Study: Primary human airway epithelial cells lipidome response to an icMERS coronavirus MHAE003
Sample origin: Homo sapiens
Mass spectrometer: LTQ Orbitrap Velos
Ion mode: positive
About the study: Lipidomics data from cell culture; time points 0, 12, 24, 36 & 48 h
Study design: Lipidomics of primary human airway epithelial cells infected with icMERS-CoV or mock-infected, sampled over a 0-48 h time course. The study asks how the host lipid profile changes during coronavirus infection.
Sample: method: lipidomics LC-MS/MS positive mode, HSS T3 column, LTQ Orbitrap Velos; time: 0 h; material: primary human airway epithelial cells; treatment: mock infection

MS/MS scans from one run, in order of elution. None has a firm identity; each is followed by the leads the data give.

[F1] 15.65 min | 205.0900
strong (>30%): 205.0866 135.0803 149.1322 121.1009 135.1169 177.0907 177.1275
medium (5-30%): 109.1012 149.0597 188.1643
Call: Fragments with one fitting formula: 109.1012 C8H13+.

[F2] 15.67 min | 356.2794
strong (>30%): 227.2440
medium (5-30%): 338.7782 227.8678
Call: Best ion formula, uncertain: C20H38NO4+.

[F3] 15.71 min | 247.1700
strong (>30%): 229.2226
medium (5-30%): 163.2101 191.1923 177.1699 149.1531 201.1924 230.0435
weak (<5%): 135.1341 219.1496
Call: The ion is C16H23O2+. This scan alone may not settle the call. Much of the strong signal is not assigned to this ion.

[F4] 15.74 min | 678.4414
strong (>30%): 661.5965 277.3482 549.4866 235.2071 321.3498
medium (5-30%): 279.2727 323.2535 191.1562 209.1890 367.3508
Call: The ion is C34H64NO12+. This scan alone may not settle the call. Much of the strong signal is not assigned to this ion.

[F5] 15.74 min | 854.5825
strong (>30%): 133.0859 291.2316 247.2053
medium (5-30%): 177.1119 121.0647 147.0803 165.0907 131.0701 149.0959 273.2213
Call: Tentatively CCCCCCCCCc1ccc(OCCOCCOCCOCCOCCOCCOCCOCCOCCOCCOCCOCCOCCOCCO)cc1 or a related isomer (C43H80O15, [M+NH4]+). (p = 0.52).
Structure candidates for C43H80O15 [M+NH4]+, most likely first: CCCCCCCCCc1ccc(OCCOCCOCCOCCOCCOCCOCCOCCOCCOCCOCCOCCOCCOCCO)cc1, p=23%; CCC(C)CCC(CC)c1ccc(OCCOCCOCCOCCOCCOCCOCCOCCOCCOCCOCCOCCOCCOCCO)cc1, p=4%; CCCCCCC(C)(C)c1ccc(OCCOCCOCCOCCOCCOCCOCCOCCOCCOCCOCCOCCOCCOCCO)cc1, p=3%; not listed, p=70%
Annotated peaks: 121.0647: C8H9O+; 131.0701: C6H11O3+; 133.0859: C6H13O3+; 147.0803: C10H11O+; 149.0959: C10H13O+; 165.0907: C10H13O2+; 177.1119: C8H17O4+; 247.2053: C17H27O+; 273.2213: C19H29O+; 291.2316: C19H31O2+

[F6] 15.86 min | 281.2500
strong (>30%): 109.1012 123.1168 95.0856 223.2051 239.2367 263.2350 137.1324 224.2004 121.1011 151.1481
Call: No confident match or formula.

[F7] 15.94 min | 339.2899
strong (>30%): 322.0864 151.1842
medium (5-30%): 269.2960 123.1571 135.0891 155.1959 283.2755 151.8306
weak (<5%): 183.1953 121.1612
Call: The ion is C21H39O3+. This scan alone may not settle the call. Much of the strong signal is not assigned to this ion.

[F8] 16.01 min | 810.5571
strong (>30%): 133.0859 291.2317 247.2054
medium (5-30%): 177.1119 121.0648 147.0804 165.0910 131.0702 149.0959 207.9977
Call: Tentatively CCCCCCCCCc1ccc(OCCOCCOCCOCCOCCOCCOCCOCCOCCOCCOCCOCCOCCO)cc1 or a related isomer (C41H76O14, [M+NH4]+). Class: Phenol ethers. (p = 0.53).
Structure candidates for C41H76O14 [M+NH4]+, most likely first: CCCCCCCCCc1ccc(OCCOCCOCCOCCOCCOCCOCCOCCOCCOCCOCCOCCOCCO)cc1, p=38%; CCC(C)CCC(CC)c1ccc(OCCOCCOCCOCCOCCOCCOCCOCCOCCOCCOCCOCCOCCO)cc1, p=6%; CCCCCCC(C)(C)c1ccc(OCCOCCOCCOCCOCCOCCOCCOCCOCCOCCOCCOCCOCCO)cc1, p=5%; CCCCCC(C)(CC)c1ccc(OCCOCCOCCOCCOCCOCCOCCOCCOCCOCCOCCOCCOCCO)cc1, p=4%; not listed, p=47%
Annotated peaks: 121.0648: C8H9O+; 131.0702: C6H11O3+; 133.0859: C6H13O3+; 147.0804: C10H11O+; 149.0959: C10H13O+; 165.0910: C10H13O2+; 177.1119: C8H17O4+; 247.2054: C17H27O+; 291.2317: C19H31O2+

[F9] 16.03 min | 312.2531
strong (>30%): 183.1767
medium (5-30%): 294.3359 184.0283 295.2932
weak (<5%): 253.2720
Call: Best ion formula, uncertain: C18H34NO3+. This scan alone may not settle the call. Much of the strong signal is not assigned to this ion.

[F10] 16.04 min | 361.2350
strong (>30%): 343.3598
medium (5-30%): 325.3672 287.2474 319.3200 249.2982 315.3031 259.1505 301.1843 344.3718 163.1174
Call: Best ion formula, uncertain: C20H34NaO4+. This ion alone may not settle the call.

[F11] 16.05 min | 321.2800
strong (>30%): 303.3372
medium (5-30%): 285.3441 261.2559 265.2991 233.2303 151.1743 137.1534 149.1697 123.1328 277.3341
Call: The ion is C21H37O2+. This scan alone may not settle the call. Much of the strong signal is not assigned to this ion.

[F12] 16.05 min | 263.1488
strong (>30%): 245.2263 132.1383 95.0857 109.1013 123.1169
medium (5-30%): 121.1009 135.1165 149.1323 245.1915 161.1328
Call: Fragments with one fitting formula: 132.1383 C7H18NO+, 123.1169 C9H15+, 109.1013 C8H13+, 95.0857 C7H11+.

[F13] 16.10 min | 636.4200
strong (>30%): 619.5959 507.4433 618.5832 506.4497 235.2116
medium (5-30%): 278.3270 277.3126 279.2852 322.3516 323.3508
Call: Best ion formula, uncertain: C32H60NO11+. The selected precursor is its M+2 isotope peak.

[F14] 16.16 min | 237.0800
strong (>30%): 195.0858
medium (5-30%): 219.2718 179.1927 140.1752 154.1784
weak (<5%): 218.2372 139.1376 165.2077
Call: Best ion formula, uncertain: C10H13N4OS+. This scan alone may not settle the call. Much of the strong signal is not assigned to this ion.

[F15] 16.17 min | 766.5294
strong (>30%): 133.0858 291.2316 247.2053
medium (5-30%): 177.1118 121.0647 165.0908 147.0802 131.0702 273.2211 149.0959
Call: Tentatively CCCCCCCCCc1ccc(OCCOCCOCCOCCOCCOCCOCCOCCOCCOCCOCCOCCO)cc1 or a related isomer (C39H72O13, [M+NH4]+). (p = 0.53).
Structure candidates for C39H72O13 [M+NH4]+, most likely first: CCCCCCCCCc1ccc(OCCOCCOCCOCCOCCOCCOCCOCCOCCOCCOCCOCCO)cc1, p=36%; CCC(C)CCC(CC)c1ccc(OCCOCCOCCOCCOCCOCCOCCOCCOCCOCCOCCOCCO)cc1, p=4%; CCCCCCC(C)(C)c1ccc(OCCOCCOCCOCCOCCOCCOCCOCCOCCOCCOCCOCCO)cc1, p=3%; not listed, p=57%
Annotated peaks: 121.0647: C8H9O+; 131.0702: C6H11O3+; 133.0858: C6H13O3+; 147.0802: C10H11O+; 149.0959: C10H13O+; 165.0908: C10H13O2+; 177.1118: C8H17O4+; 247.2053: C17H27O+; 273.2211: C19H29O+; 291.2316: C19H31O2+
